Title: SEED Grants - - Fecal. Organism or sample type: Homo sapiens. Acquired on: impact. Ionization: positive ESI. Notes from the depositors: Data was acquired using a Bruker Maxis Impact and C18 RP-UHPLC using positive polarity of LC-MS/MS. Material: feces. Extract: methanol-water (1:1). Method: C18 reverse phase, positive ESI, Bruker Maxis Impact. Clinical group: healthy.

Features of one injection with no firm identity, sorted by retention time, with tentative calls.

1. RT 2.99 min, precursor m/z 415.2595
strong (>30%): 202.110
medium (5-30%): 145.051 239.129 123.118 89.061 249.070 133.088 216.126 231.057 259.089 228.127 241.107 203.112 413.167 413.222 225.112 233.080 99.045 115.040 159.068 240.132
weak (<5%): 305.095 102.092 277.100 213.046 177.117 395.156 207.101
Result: Ion formula probably C18H39O10+. Much of the strong signal is not assigned to this ion.

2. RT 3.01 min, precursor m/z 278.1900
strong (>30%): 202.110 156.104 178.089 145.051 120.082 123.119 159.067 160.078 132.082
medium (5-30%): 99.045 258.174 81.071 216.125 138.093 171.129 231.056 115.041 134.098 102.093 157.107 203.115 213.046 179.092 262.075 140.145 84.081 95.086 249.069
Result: Ion formula probably C15H24N3O2+. A better scan would help confirm this. (p = 0.64).
Peak assignments: m/z 81.071 C6H9+; m/z 84.081 C5H10N+; m/z 95.086 C7H11+; m/z 99.045 C5H7O2+; m/z 102.093 C5H12NO+; m/z 120.082 C8H10N+; m/z 123.119 C9H15+; m/z 132.082 C9H10N+; m/z 134.098 C9H12N+; m/z 138.093 C8H12NO+; m/z 140.145 C9H18N+; m/z 156.104 C8H14NO2+; m/z 178.089 C10H12NO2+

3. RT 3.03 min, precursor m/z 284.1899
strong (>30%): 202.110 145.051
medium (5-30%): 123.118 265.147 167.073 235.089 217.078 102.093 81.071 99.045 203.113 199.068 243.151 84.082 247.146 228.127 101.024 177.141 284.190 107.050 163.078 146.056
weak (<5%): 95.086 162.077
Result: Fragments with one fitting formula: 123.118 C9H15+, 84.082 C5H10N+, 81.071 C6H9+. Formula: undetermined. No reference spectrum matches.

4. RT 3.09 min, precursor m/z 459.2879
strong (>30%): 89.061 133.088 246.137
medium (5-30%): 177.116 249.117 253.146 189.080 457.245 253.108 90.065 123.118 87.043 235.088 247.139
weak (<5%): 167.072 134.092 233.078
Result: Fragments with one fitting formula: 123.118 C9H15+, 89.061 C4H9O2+, 87.043 C4H7O2+. Possible markers: 89.061 (polyethylene glycol unit). Formula: undetermined. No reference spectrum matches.

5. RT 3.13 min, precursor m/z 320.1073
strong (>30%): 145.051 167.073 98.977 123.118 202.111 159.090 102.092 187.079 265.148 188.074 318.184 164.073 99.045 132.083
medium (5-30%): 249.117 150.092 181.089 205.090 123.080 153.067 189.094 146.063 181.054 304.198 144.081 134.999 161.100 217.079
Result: Tentative formulas, best first: C15H18N3O3S+ (score 0.73, explains 86%). The first would be C15H17N3O3S as [M+H]+. Assuming C15H18N3O3S+: fragments: 188.074 C8H14NO2S+, 187.079 C9H15O2S+, 159.090 C10H11N2+, 153.067 C7H9N2O2+, 150.092 C9H12NO+, 146.063 C6H12NOS+, 144.081 C10H10N+, 123.118 C9H15+, 123.080 C8H11O+, 102.092 C5H12NO+, 99.045 C5H7O2+. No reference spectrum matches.

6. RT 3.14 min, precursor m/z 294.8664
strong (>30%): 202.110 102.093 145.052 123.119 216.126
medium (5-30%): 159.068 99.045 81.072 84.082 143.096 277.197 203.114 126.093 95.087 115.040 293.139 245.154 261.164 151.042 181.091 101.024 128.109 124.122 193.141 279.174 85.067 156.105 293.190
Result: Fragments with one fitting formula: 84.082 C5H10N+, 81.072 C6H9+. Possible markers: 84.082 (lysine or pipecolate immonium). Formula: undetermined. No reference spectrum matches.

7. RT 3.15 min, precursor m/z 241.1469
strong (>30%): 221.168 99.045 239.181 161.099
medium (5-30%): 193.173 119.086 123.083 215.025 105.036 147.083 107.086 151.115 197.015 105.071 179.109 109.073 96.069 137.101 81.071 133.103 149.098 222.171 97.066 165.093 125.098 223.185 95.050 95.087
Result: Losses from the precursor: C6H10O4 to 95.087. Fragments with one fitting formula: 125.098 C8H13O+, 107.086 C8H11+, 95.087 C7H11+, 81.071 C6H9+. Formula: undetermined. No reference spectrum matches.

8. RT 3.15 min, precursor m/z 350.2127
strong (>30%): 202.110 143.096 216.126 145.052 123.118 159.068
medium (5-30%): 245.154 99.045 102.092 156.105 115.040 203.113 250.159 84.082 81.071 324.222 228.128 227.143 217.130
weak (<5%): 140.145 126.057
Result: Fragments with one fitting formula: 123.118 C9H15+, 84.082 C5H10N+, 81.071 C6H9+. Formula: undetermined. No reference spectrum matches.

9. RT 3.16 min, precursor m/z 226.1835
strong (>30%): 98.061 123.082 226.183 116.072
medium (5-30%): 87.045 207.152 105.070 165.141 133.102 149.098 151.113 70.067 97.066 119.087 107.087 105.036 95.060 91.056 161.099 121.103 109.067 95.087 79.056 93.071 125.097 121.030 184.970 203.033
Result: C13H24NO2+; most likely C13H23NO2 as [M+H]+. No structure assigned. (p = 0.74).
Structure candidates for C13H23NO2 [M+H]+, most likely first: CC(C)(C)C1=CCN(CCCC(=O)O)CC1 (in silico): 11%; something else: 89%
Peak assignments: m/z 70.067 C4H8N+; m/z 87.045 C4H7O2+; m/z 91.056 C7H7+; m/z 93.071 C7H9+; m/z 95.087 C7H11+; m/z 97.066 C6H9O+; m/z 98.061 C5H8NO+; m/z 105.070 C8H9+; m/z 107.087 C8H11+; m/z 116.072 C5H10NO2+; m/z 119.087 C9H11+; m/z 121.103 C9H13+; m/z 123.082 C8H11O+; m/z 125.097 C8H13O+; m/z 133.102 C10H13+ (C3H11NO2 lost); m/z 149.098 C10H13O+ (C3H11NO lost); m/z 151.113 C10H15O+ (C3H9NO lost); m/z 226.183 C13H24NO2+ precursor

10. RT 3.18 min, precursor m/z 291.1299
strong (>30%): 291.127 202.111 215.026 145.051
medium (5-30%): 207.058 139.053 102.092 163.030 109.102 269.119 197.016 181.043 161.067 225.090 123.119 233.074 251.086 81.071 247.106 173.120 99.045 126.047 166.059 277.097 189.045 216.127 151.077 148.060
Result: Fragments with one fitting formula: 123.119 C9H15+, 109.102 C8H13+, 81.071 C6H9+. Formula: undetermined. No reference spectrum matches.

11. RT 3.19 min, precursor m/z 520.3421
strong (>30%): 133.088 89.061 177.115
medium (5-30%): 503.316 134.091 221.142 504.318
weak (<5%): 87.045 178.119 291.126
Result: Losses from the precursor: NH3 to 503.316. Fragments with one fitting formula: 89.061 C4H9O2+. Possible markers: 89.061 (polyethylene glycol unit). Tentative formulas, best first: C28H46N3O6+ (score 0.11, explains 97%). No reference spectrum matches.

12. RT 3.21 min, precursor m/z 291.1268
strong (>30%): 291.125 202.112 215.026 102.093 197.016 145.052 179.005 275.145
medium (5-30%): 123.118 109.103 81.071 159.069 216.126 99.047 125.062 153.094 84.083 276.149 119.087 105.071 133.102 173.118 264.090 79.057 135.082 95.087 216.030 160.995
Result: Fragments with one fitting formula: 123.118 C9H15+, 109.103 C8H13+, 95.087 C7H11+, 84.083 C5H10N+, 81.071 C6H9+. Possible markers: 84.083 (lysine or pipecolate immonium). Formula: undetermined. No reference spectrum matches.

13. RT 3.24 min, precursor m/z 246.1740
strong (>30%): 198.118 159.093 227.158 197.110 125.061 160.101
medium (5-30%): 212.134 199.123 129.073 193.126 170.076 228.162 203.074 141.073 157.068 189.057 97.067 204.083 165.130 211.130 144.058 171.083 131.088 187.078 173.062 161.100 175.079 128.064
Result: Fragments with one fitting formula: 97.067 C6H9O+. Formula: undetermined. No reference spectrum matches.

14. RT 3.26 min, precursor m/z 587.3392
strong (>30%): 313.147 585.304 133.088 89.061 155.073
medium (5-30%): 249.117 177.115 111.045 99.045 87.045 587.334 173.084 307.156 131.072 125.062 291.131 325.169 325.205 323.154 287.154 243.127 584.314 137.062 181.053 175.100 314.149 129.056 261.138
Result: Fragments with one fitting formula: 125.062 C7H9O2+, 89.061 C4H9O2+, 87.045 C4H7O2+. Possible markers: 89.061 (polyethylene glycol unit). Formula: undetermined. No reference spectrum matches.

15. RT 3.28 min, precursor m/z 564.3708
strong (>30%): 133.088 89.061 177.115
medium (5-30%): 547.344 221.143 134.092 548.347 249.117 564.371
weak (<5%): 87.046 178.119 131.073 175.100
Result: Losses from the precursor: NH3 to 547.344. Fragments with one fitting formula: 89.061 C4H9O2+. Possible markers: 89.061 (polyethylene glycol unit). Formula: undetermined. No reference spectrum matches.

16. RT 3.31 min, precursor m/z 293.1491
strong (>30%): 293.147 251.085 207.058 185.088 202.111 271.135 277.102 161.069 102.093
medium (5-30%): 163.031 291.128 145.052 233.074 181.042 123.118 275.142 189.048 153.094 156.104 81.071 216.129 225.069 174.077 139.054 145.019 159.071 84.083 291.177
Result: Fragments with one fitting formula: 123.118 C9H15+, 84.083 C5H10N+, 81.071 C6H9+. Possible markers: 84.083 (lysine or pipecolate immonium). Formula: undetermined. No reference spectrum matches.

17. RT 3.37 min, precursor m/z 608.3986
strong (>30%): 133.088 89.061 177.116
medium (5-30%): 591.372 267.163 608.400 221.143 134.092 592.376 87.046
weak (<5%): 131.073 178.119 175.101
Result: Losses from the precursor: NH3 to 591.372. Fragments with one fitting formula: 89.061 C4H9O2+, 87.046 C4H7O2+. Possible markers: 89.061 (polyethylene glycol unit). Formula: undetermined. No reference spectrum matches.

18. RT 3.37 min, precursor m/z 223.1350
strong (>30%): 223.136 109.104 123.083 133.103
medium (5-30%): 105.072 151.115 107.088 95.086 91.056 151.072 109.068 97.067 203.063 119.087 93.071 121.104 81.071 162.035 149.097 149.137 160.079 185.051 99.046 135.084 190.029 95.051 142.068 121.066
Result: Ion formula probably C13H19O3+. A better scan would help confirm this.

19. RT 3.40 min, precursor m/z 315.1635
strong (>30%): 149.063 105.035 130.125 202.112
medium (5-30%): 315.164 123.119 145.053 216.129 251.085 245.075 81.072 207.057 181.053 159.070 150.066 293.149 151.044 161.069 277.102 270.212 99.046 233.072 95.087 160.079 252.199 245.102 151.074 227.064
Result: Fragments with one fitting formula: 95.087 C7H11+, 81.072 C6H9+. Formula: undetermined. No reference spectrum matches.
